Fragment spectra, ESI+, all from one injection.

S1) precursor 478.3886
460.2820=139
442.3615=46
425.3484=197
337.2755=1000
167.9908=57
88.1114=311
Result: Tentative composition C29H52NO4+. This scan alone may not settle the call. Retention time: 85 s.

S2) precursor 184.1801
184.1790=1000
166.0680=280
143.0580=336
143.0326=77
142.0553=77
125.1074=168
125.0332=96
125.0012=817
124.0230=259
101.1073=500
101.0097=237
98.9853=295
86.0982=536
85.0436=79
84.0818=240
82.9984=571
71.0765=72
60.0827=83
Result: Tentative composition C10H22N3+. Another ion of the same compound would help confirm this. Retention time: 179 s.

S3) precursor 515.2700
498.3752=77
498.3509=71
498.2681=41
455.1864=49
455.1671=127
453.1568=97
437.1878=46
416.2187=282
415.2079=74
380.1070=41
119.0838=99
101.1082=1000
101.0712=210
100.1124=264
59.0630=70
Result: Small ions: 101.0712 C4H9N2O+, 100.1124 C6H14N+. Formula: undetermined. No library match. Retention time: 46 s.

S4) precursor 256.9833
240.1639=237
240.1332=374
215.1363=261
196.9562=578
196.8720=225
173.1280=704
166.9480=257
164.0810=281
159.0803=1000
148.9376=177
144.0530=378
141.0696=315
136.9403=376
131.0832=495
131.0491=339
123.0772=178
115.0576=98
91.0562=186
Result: Formula: undetermined. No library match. Retention time: 27 s.

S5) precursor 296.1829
279.1587=233 <C16H23O4+ (loss of NH3)>
205.0845=219
149.0229=1000 <C8H5O3+ (loss of C8H21NO)>
Result: [M+NH4]+ of C16H22O4; probably Dibutyl phthalate, CCCCOC(=O)c1ccccc1C(=O)OCCCC or a near isomer. Retention time: 176 s.
Candidates for C16H22O4 [M+NH4]+, with the chance of each: Dibutyl phthalate, CCCCOC(=O)c1ccccc1C(=O)OCCCC 0.45; Diisobutyl phthalate, CC(C)COC(=O)c1ccccc1C(=O)OCC(C)C 0.03; something else 0.52

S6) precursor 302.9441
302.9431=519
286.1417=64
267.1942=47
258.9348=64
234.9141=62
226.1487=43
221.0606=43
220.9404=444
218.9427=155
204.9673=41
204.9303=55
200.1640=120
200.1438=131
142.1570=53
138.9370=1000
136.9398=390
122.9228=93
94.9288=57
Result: Likely inorganic or metal-containing ion. Retention time: 28 s.

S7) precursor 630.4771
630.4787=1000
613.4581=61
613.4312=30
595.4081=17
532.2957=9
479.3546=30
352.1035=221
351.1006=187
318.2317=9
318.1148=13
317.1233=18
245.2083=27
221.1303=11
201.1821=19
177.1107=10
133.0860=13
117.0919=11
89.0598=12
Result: Tentative composition C31H68NO11+. The call may need more than this one scan. Retention time: 62 s.

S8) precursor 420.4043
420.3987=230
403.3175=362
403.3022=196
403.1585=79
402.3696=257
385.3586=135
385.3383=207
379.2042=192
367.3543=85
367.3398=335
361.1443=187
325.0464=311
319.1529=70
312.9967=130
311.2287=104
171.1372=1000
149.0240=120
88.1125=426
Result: Small ions: 88.1125 C5H14N+. Formula: undetermined. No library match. Retention time: 133 s.

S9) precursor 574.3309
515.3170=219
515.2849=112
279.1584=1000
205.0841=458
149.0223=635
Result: Tentative formulas, best first: C31H48N3O5S+ (88% of fragment height). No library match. Retention time: 192 s.

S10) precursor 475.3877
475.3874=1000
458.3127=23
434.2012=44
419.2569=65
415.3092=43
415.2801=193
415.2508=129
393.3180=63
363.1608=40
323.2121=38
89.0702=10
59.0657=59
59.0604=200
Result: [M+H]+ of C29H50N2O3; a weak lead is 1-phenyl-2-palmitoylamino-3-morpholino-1-propanol, CCCCCCCCCCCCCCCC(=O)NC(CN1CCOCC1)C(O)c1ccccc1 or something close to it. Retention time: 195 s.

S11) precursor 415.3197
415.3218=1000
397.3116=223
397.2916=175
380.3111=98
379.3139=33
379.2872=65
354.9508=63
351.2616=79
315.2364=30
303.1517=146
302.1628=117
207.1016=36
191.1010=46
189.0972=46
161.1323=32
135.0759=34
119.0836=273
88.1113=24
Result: Tentative composition C27H43O3+. Retention time: 198 s.

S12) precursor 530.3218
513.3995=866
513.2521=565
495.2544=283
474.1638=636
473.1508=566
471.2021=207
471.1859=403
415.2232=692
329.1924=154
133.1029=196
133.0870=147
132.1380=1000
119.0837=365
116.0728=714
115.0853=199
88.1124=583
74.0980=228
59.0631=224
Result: Small ions: 132.1380 C7H18NO+, 88.1124 C5H14N+. Formula: undetermined. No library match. Retention time: 55 s.

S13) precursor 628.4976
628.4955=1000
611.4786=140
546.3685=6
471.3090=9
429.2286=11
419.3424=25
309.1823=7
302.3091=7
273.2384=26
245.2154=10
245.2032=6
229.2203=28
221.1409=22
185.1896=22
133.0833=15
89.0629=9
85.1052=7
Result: Tentative composition C32H70NO10+. The call may need more than this one scan. Retention time: 106 s.

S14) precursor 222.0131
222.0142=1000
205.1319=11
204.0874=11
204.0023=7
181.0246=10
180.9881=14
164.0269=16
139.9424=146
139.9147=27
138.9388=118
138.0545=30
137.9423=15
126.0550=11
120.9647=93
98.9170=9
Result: Likely inorganic or metal-containing ion. Retention time: 23 s.

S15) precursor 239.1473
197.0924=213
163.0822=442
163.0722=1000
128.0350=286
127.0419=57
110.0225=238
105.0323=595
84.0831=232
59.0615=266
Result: Tentative composition C10H23O6+. Possibly formed in the source. Retention time: 104 s.

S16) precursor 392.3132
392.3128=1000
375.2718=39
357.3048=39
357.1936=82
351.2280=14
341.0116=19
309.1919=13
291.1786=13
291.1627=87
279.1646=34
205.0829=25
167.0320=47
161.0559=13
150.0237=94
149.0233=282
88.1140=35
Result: Tentative composition C22H43NNaO3+. Another ion of the same compound would help confirm this. Retention time: 82 s.

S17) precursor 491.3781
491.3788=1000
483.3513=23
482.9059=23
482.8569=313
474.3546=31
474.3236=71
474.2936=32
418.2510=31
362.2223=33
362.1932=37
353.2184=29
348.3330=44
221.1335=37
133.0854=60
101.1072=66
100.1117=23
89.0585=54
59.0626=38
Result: Small ions: 101.1072 C5H13N2+, 100.1117 C6H14N+. Formula: undetermined. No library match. Retention time: 175 s.

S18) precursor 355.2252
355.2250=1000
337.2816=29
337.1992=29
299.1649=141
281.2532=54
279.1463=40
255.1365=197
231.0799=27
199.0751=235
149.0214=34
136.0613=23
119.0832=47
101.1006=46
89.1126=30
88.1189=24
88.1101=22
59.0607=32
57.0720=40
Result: Tentative composition C16H36O6P+. This scan alone may not settle the call. Retention time: 66 s.

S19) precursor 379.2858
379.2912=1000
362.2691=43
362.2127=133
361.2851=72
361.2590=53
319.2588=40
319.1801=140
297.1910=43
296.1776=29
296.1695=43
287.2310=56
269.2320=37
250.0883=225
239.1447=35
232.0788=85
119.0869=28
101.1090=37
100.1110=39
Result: Small ions: 100.1110 C6H14N+. Formula: undetermined. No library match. Retention time: 133 s.

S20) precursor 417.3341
417.3343=1000 <precursor>
399.3229=668 <C27H43O2+ (loss of H2O)>
381.3102=218
363.3110=75
363.2918=33
339.2893=28 <C21H39O3+ (loss of C6H6)>
287.2004=71 <C19H27O2+ (loss of C8H18O)>
269.1844=38
191.1050=78
185.1351=36
175.1107=45 <C12H15O+>
159.1177=29
149.1010=33
139.1260=31
131.0889=28
119.0837=46
59.0623=48
Result: Likely formula C27H44O3 ([M+H]+, ion C27H45O3+). This scan alone may not settle the call. Retention time: 140 s.
Candidates for C27H44O3 [M+H]+, with the chance of each: 7-keto-25-hydroxycholesterol, CC(CCCC(C)(C)O)C1CCC2C3C(=O)C=C4CC(O)CCC4(C)C3CCC12C 0.16; DHCEO, CC(C)CCCC(C)C1CCC2C3=CC(=O)C4(O)CC(O)CCC4(C)C3CCC21C 0.06; 2,22,25-trideoxyecdysone, CC(C)CCCC(C)C1CCC2(O)C3=CC(=O)C4CC(O)CCC4(C)C3CCC12C 0.03; (5alpha)-3-oxocholestan-26-oic acid, CC(CCCC(C)C1CCC2C3CCC4CC(=O)CCC4(C)C3CCC12C)C(=O)O 0.03; Viperidone, CC(C)CCCC(C)C1CCC2C3=CC(=O)C4CC(O)CCC4(C)C3(O)CCC21C 0.03; something else 0.69

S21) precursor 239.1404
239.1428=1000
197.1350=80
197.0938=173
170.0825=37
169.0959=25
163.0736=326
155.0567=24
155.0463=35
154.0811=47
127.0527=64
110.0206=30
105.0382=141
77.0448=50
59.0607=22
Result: Neutral losses: C3H6 to 197.0938. Small ions: 59.0607 C2H7N2+. Formula: undetermined. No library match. Retention time: 184 s.

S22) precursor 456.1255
456.1258=1000 <precursor>
335.1077=134 <C13H23N2O4S2+ (loss of C6H3NO2)>
297.0904=268 <C13H17N2O4S+ (loss of C6H9NO2S)>
279.0789=84 <C13H15N2O3S+ (loss of C6H11NO3S)>
268.1030=70
220.0412=39 <C11H10NO2S+>
217.0633=146
202.0316=46
176.0699=253 <C10H10NO2+>
160.0424=643 <C6H10NO2S+>
148.0751=48 <C9H10NO+>
136.0618=33
122.0265=45 <C3H8NO2S+>
114.0374=61 <C5H8NS+>
Result: [M+H]+ of C19H25N3O6S2; a weak lead is benzylpenicilloyl-cysteine, CC1(C)SC(C(NC(=O)Cc2ccccc2)C(=O)NC(CS)C(=O)O)NC1C(=O)O or something close to it. Retention time: 20 s.
Candidates for C19H25N3O6S2 [M+H]+, with the chance of each: benzylpenicilloyl-cysteine, CC1(C)SC(C(NC(=O)Cc2ccccc2)C(=O)NC(CS)C(=O)O)NC1C(=O)O 0.59; something else 0.41

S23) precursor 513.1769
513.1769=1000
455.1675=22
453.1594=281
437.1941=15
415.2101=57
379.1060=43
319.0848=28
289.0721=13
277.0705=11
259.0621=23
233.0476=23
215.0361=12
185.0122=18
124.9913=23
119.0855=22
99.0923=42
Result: Small ions: 119.0855 C9H11+, 99.0923 C5H11N2+. Formula: undetermined. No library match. Retention time: 41 s.

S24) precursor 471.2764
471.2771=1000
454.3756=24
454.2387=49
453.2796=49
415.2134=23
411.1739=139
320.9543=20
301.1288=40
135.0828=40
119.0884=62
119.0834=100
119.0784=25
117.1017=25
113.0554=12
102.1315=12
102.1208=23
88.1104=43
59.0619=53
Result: Neutral losses: C4H8 to 415.2134. Small ions: 117.1017 C5H13N2O+. Formula: undetermined. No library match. Retention time: 85 s.

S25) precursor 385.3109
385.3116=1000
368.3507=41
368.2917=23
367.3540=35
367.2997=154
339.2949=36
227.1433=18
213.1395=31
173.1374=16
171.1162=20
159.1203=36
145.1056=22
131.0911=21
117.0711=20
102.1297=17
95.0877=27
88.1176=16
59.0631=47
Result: Tentative composition C26H41O2+. Retention time: 179 s.

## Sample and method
Organism: Homo sapiens
Study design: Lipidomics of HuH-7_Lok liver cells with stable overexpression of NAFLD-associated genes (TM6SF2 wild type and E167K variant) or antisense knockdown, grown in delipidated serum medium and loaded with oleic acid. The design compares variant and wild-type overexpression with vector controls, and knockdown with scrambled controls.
Dose: 200 uM
Time: 24 hours
Genotype: LOC antisense knockdown
Treatment: BSA-oleic acid
Method: positive mode QTOF
Strain: HuH-7_Lok
Medium: delipidated serum DMEM
Material: cells
Project: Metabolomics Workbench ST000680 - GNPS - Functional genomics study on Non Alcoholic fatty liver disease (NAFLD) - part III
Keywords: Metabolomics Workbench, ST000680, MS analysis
